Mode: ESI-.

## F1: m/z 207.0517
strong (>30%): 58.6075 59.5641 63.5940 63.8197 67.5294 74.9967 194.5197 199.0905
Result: The ion is C7H11O7-. This scan alone may not settle the call. Much of the strong signal is not assigned to this ion. tR 3.4 min. Collision energy 30.

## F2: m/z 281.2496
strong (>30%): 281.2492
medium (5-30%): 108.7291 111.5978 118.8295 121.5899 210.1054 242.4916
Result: The ion is C18H33O2-. This scan alone may not settle the call. tR 3.4 min. Collision energy 30.

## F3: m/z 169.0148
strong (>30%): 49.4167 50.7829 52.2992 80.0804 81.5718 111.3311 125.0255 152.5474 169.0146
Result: The ion is C7H5O5-. This scan alone may not settle the call. Much of the strong signal is not assigned to this ion. tR 3.4 min. Collision energy 30.

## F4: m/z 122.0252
strong (>30%): 122.0250 [C6H4NO2- precursor]
medium (5-30%): 94.0305 [C5H4NO- loss of CO] 118.1339
Result: Likely formula C6H5NO2 ([M-H]-, ion C6H4NO2-). This scan alone may not settle the call. (p = 0.81). tR 3.5 min. Collision energy 30.
Structure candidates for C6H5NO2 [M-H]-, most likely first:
6% oxazepine-4-carbaldehyde, O=CC1=CC=CON=C1
5% oxazepine-3-carbaldehyde, O=CC1=NOC=CC=C1
89% none of these

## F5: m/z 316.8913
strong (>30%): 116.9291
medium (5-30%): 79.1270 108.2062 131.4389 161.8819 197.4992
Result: Likely inorganic or metal-containing ion. This scan alone may not settle the call. (p = 0.78). tR 3.5 min. Collision energy 30.

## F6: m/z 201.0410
strong (>30%): 111.0096 [C5H3O3- loss of C3H6O3] 126.3479 130.7362 182.6940 183.0300 [C8H7O5- loss of H2O] 201.0419 [C8H9O6- precursor]
Result: The ion is C8H9O6-. This scan alone may not settle the call. (p = 0.97). tR 3.5 min. Collision energy 30.
Structure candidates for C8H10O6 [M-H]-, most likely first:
25% [5-(2-hydroxyethyl)-2-oxo-1,3-dioxol-4-yl]methyl acetate, CC(=O)OCc1oc(=O)oc1CCO
15% CC(=O)OC1=CC(O)C(CO)OC1=O
11% 4-(2-carboxyethyl)-5-oxooxolane-3-carboxylic acid, O=C(O)CCC1C(=O)OCC1C(=O)O
49% none of these

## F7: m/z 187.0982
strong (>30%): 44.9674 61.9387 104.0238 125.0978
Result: Likely formula C9H16O4 ([M-H]-, ion C9H15O4-). Much of the strong signal is not assigned to this ion. The spectrum may be mixed. tR 3.5 min. Collision energy 30.

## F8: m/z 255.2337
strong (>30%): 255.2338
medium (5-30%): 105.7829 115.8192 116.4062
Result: The ion is C16H31O2-. This scan alone may not settle the call. The spectrum may be mixed. tR 3.5 min. Collision energy 30.

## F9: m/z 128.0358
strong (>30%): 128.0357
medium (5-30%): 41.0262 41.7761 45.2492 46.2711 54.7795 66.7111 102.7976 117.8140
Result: The ion is C5H6NO3-. This scan alone may not settle the call. Much of the strong signal is not assigned to this ion. tR 3.5 min. Collision energy 30.

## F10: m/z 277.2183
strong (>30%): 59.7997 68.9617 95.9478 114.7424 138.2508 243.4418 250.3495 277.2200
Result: Best ion formula, uncertain: C18H29O2-. This scan alone may not settle the call. Much of the strong signal is not assigned to this ion. The spectrum may be mixed. tR 3.5 min. Collision energy 30.

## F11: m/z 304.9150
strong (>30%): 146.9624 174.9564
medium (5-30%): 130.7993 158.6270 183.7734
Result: Likely inorganic or metal-containing ion. This scan alone may not settle the call. (p = 0.78). tR 3.5 min. Collision energy 30.

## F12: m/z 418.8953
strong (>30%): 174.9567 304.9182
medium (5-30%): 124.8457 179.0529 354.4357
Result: Likely inorganic or metal-containing ion. (p = 0.65). tR 3.5 min. Collision energy 30.

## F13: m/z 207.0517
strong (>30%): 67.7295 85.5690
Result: The ion is C7H11O7-. This scan alone may not settle the call. Much of the strong signal is not assigned to this ion. tR 3.5 min. Collision energy 30.

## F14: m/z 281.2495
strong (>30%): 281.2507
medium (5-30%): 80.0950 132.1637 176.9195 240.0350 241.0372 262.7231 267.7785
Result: Best ion formula, uncertain: C18H33O2-. Much of the strong signal is not assigned to this ion. tR 3.5 min. Collision energy 30.

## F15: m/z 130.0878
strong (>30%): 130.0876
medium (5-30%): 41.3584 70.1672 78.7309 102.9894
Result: The ion is C6H12NO2-. This scan alone may not settle the call. tR 3.5 min. Collision energy 30.

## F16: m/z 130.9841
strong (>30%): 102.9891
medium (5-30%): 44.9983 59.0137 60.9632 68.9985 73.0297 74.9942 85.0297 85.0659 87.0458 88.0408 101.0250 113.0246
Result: Reads as magnesium adduct ion (MgC2H3O5-). This scan alone may not settle the call. (p = 0.78). tR 3.5 min. Collision energy 30.

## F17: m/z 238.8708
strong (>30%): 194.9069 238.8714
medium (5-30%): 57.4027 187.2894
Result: Likely inorganic or metal-containing ion. This scan alone may not settle the call. (p = 0.78) The spectrum may be mixed. tR 3.5 min. Collision energy 30.

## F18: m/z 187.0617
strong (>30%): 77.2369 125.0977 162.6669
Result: The ion is C8H11O5-. This scan alone may not settle the call. Much of the strong signal is not assigned to this ion. The spectrum may be mixed. tR 3.5 min. Collision energy 30.

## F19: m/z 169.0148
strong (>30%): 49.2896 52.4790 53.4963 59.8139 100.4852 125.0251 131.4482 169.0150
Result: The ion is C7H5O5-. This scan alone may not settle the call. Much of the strong signal is not assigned to this ion. tR 3.5 min. Collision energy 30.

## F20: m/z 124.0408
strong (>30%): 94.0304 [C5H4NO- loss of CH2O] 124.0414 [C6H6NO2- precursor]
medium (5-30%): 108.9120
Result: Likely formula C6H7NO2 ([M-H]-, ion C6H6NO2-). This scan alone may not settle the call. (p = 0.92). tR 3.5 min. Collision energy 30.
Structure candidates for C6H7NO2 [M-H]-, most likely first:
30% 5-(hydroxymethyl)-1H-pyrrole-2-carbaldehyde, O=Cc1ccc(CO)[nH]1
10% 4-(hydroxymethyl)-1H-pyrrole-2-carbaldehyde, O=Cc1cc(CO)c[nH]1
3% 3-(hydroxymethyl)-1H-pyrrole-2-carbaldehyde, O=Cc1[nH]ccc1CO
57% none of these

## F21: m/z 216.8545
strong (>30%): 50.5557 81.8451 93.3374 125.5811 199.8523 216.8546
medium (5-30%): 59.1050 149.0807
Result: Likely inorganic or metal-containing ion. This scan alone may not settle the call. (p = 0.78). tR 3.5 min. Collision energy 30.

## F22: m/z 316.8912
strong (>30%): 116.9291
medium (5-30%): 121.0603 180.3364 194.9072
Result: Likely inorganic or metal-containing ion. This scan alone may not settle the call. (p = 0.78). tR 3.5 min. Collision energy 30.

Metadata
Acquired on: Thermo Orbitrap Exploris 120
Study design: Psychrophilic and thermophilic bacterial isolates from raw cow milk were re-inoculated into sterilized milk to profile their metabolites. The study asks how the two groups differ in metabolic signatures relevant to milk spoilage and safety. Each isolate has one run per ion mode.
Strain: isolate FR1
Material: sterilized milk culture
Method: negative ion mode
Group: thermophile
Treatment: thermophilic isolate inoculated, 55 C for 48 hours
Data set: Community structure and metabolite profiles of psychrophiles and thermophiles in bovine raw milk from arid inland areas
